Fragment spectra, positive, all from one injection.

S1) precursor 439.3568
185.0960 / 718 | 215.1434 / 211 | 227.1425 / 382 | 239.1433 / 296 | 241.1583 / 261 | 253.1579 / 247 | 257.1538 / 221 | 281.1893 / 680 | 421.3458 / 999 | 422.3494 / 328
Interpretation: No confident formula. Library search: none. Elutes at 18.7 min.

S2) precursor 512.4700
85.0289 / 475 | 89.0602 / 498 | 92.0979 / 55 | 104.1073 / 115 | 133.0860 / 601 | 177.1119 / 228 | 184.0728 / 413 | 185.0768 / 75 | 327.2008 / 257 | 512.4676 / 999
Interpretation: Fragments with one fitting formula: 104.1073 C5H14NO+, 89.0602 C4H9O2+, 85.0289 C4H5O2+. Possible markers: 104.1073 (choline), 89.0602 (polyethylene glycol unit). No confident formula. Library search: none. Elutes at 18.1 min.

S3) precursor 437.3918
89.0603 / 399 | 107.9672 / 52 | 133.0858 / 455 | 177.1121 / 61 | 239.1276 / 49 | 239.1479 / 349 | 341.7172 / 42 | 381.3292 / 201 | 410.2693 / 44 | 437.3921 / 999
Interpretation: Fragments with one fitting formula: 89.0603 C4H9O2+. Possible markers: 89.0603 (polyethylene glycol unit). No confident formula. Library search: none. Elutes at 18.2 min.

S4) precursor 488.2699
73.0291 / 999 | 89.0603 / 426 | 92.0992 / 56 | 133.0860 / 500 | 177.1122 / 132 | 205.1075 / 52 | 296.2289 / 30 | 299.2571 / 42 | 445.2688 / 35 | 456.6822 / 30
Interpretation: Fragments with one fitting formula: 89.0603 C4H9O2+, 73.0291 C3H5O2+. Possible markers: 89.0603 (polyethylene glycol unit). No confident formula. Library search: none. Elutes at 18.2 min.

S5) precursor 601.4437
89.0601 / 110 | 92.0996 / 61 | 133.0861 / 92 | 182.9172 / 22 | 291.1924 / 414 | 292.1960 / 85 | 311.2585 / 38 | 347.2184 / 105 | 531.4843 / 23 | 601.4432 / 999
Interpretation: Fragments with one fitting formula: 133.0861 C6H13O3+, 89.0601 C4H9O2+. Possible markers: 133.0861 (polyethylene glycol unit), 89.0601 (polyethylene glycol unit). No confident formula. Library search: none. Elutes at 18.5 min.

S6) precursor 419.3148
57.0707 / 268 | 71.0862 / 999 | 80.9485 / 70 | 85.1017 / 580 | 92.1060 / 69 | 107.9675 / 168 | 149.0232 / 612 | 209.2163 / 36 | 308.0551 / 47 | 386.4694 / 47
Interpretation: Fragments with one fitting formula: 85.1017 C6H13+, 71.0862 C5H11+, 57.0707 C4H9+. No confident formula. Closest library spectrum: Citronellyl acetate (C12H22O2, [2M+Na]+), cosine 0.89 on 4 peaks; too weak to name it. Elutes at 18.4 min.

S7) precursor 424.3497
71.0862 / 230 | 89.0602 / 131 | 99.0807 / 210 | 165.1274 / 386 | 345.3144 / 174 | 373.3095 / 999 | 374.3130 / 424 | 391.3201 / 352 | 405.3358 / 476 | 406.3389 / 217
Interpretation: Fragments with one fitting formula: 99.0807 C6H11O+, 89.0602 C4H9O2+, 71.0862 C5H11+. No confident formula. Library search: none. Elutes at 18.6 min.

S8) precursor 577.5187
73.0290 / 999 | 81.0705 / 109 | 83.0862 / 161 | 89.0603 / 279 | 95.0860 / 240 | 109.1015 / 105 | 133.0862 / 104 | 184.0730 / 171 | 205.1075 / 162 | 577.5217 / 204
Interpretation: Fragments with one fitting formula: 95.0860 C7H11+, 89.0603 C4H9O2+, 83.0862 C6H11+, 81.0705 C6H9+, 73.0290 C3H5O2+. Possible markers: 89.0603 (polyethylene glycol unit). No confident formula. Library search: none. Elutes at 17.9 min.

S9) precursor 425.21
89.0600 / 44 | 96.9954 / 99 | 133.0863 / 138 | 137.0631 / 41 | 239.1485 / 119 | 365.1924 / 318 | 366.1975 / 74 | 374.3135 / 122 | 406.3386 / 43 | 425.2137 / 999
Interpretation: Fragments with one fitting formula: 133.0863 C6H13O3+, 89.0600 C4H9O2+. Possible markers: 133.0863 (polyethylene glycol unit). No confident formula. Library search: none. Elutes at 18.5 min.

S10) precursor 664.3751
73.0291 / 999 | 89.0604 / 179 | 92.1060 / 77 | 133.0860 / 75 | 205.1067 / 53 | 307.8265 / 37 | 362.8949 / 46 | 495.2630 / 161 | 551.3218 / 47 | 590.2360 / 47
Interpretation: Fragments with one fitting formula: 89.0604 C4H9O2+, 73.0291 C3H5O2+. Possible markers: 89.0604 (polyethylene glycol unit). No confident formula. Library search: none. Elutes at 18.2 min.

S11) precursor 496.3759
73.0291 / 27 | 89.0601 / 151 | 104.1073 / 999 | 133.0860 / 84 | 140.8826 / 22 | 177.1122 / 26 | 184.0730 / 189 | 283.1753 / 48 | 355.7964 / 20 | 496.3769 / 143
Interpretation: Fragments with one fitting formula: 133.0860 C6H13O3+, 104.1073 C5H14NO+, 89.0601 C4H9O2+. Possible markers: 104.1073 (choline), 89.0601 (polyethylene glycol unit). No confident formula. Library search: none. Elutes at 18.3 min.

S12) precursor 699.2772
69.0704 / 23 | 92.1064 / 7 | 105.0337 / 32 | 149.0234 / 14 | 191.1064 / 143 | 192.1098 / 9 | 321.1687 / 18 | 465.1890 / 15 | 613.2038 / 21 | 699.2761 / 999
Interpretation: Fragments with one fitting formula: 69.0704 C5H9+. No confident formula. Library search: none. Elutes at 18.3 min.

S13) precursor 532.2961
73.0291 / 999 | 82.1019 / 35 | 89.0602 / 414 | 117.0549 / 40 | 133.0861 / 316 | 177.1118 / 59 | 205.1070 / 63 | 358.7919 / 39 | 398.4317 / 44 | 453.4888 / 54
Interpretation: Fragments with one fitting formula: 133.0861 C6H13O3+, 89.0602 C4H9O2+, 73.0291 C3H5O2+. Possible markers: 133.0861 (polyethylene glycol unit), 89.0602 (polyethylene glycol unit). No confident formula. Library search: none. Elutes at 18.3 min.

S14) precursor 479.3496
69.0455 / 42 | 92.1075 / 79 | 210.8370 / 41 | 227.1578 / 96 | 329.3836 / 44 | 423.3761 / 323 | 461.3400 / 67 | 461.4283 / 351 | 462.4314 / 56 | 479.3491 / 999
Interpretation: Fragments with one fitting formula: 69.0455 C3H5N2+. No confident formula. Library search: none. Elutes at 18.5 min.

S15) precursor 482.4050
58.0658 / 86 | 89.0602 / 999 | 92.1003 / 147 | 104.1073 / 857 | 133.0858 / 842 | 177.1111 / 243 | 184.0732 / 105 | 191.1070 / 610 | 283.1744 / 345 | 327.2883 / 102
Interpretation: Fragments with one fitting formula: 104.1073 C5H14NO+, 89.0602 C4H9O2+, 58.0658 C3H8N+. Possible markers: 104.1073 (choline), 89.0602 (polyethylene glycol unit). No confident formula. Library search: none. Elutes at 18.1 min.

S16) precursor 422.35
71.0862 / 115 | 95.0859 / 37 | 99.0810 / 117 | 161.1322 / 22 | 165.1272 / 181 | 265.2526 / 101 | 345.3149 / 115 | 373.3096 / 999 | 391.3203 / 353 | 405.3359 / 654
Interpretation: Fragments with one fitting formula: 99.0810 C6H11O+, 71.0862 C5H11+. No confident formula. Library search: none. Elutes at 18.6 min.

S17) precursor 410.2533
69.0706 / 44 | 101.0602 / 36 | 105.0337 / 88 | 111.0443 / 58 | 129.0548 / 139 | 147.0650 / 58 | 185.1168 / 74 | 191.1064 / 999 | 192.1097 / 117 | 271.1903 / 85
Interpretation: Fragments with one fitting formula: 129.0548 C6H9O3+, 111.0443 C6H7O2+. No confident formula. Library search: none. Elutes at 18.4 min.

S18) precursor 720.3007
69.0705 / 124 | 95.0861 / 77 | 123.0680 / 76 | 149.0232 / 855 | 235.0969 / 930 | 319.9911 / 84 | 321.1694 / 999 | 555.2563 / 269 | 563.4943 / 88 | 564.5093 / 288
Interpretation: Fragments with one fitting formula: 95.0861 C7H11+, 69.0705 C5H9+. No confident formula. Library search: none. Elutes at 18.6 min.

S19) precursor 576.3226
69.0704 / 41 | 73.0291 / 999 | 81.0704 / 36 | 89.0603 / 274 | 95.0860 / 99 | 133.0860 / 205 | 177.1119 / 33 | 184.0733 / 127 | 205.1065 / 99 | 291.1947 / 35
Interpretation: Fragments with one fitting formula: 95.0860 C7H11+, 89.0603 C4H9O2+, 73.0291 C3H5O2+. Possible markers: 89.0603 (polyethylene glycol unit). No confident formula. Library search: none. Elutes at 18.1 min.

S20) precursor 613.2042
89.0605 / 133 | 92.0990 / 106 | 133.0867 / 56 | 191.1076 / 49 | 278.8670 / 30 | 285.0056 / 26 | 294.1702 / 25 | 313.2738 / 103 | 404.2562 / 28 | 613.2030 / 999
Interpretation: Fragments with one fitting formula: 133.0867 C6H13O3+, 89.0605 C4H9O2+. Possible markers: 133.0867 (polyethylene glycol unit), 89.0605 (polyethylene glycol unit). No confident formula. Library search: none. Elutes at 18.0 min.

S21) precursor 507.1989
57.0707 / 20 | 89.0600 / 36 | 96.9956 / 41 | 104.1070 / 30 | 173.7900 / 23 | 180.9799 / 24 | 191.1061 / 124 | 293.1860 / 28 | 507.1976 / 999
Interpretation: Fragments with one fitting formula: 104.1070 C5H14NO+, 89.0600 C4H9O2+, 57.0707 C4H9+. Possible markers: 104.1070 (choline), 89.0600 (polyethylene glycol unit). No confident formula. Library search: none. Elutes at 18.6 min.

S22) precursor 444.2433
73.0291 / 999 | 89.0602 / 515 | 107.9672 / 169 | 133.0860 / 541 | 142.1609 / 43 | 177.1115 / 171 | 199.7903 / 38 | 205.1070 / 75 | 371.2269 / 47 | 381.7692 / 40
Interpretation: Fragments with one fitting formula: 89.0602 C4H9O2+, 73.0291 C3H5O2+. Possible markers: 89.0602 (polyethylene glycol unit). No confident formula. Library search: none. Elutes at 18.4 min.

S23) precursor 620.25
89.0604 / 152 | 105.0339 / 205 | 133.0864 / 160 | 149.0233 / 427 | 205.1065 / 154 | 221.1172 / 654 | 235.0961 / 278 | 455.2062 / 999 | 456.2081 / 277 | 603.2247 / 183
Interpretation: Fragments with one fitting formula: 133.0864 C6H13O3+, 89.0604 C4H9O2+. Possible markers: 133.0864 (polyethylene glycol unit), 89.0604 (polyethylene glycol unit). No confident formula. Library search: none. Elutes at 18.3 min.

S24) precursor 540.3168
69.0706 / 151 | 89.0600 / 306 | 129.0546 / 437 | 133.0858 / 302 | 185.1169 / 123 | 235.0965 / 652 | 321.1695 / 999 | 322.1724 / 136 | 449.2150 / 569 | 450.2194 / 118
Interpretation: Fragments with one fitting formula: 89.0600 C4H9O2+, 69.0706 C5H9+. Possible markers: 89.0600 (polyethylene glycol unit). No confident formula. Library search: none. Elutes at 18.1 min.

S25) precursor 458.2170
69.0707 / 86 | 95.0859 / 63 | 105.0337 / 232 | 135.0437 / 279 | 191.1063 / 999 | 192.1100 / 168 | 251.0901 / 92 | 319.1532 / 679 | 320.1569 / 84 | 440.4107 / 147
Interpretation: Fragments with one fitting formula: 95.0859 C7H11+, 69.0707 C5H9+. No confident formula. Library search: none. Elutes at 17.9 min.

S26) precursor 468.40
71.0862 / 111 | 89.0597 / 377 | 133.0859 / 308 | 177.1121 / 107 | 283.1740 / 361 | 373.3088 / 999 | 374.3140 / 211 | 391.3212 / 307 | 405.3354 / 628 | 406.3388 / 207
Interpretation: Fragments with one fitting formula: 89.0597 C4H9O2+, 71.0862 C5H11+. Possible markers: 89.0597 (polyethylene glycol unit). No confident formula. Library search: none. Elutes at 18.6 min.

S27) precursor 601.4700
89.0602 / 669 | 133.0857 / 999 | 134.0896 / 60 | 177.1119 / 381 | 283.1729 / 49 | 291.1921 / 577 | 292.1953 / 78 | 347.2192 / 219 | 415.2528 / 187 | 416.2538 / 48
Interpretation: [M+NH4]+ of C30H62O10; probably Polidocanol, CCCCCCCCCCCCOCCOCCOCCOCCOCCOCCOCCOCCOCCO or a near isomer. What was isolated is the M+1 isotope of that ion. Elutes at 18.7 min.

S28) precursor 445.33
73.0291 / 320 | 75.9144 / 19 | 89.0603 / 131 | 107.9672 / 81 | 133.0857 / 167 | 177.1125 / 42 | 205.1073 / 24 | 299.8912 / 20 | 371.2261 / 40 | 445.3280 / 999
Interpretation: Fragments with one fitting formula: 89.0603 C4H9O2+, 73.0291 C3H5O2+. Possible markers: 89.0603 (polyethylene glycol unit). No confident formula. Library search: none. Elutes at 18.5 min.

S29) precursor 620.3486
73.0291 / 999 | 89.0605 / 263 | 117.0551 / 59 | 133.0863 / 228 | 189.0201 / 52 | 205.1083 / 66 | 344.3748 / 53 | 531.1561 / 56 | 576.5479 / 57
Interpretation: Fragments with one fitting formula: 133.0863 C6H13O3+, 117.0551 C5H9O3+, 89.0605 C4H9O2+, 73.0291 C3H5O2+. Possible markers: 133.0863 (polyethylene glycol unit), 89.0605 (polyethylene glycol unit). No confident formula. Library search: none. Elutes at 18.2 min.

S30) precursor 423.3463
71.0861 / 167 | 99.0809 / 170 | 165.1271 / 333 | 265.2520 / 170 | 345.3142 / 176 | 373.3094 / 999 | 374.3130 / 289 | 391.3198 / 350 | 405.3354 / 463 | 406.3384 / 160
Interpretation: Fragments with one fitting formula: 99.0809 C6H11O+, 71.0861 C5H11+. No confident formula. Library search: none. Elutes at 18.7 min.

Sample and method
Sample origin: Theonella swinhoei
MS platform: Q Exactive
Preparation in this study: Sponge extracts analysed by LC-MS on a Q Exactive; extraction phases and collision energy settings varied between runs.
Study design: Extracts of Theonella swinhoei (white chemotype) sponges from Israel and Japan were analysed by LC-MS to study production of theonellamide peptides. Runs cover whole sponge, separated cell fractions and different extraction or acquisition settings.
Project: Theonella swinhoei (white chemotype)
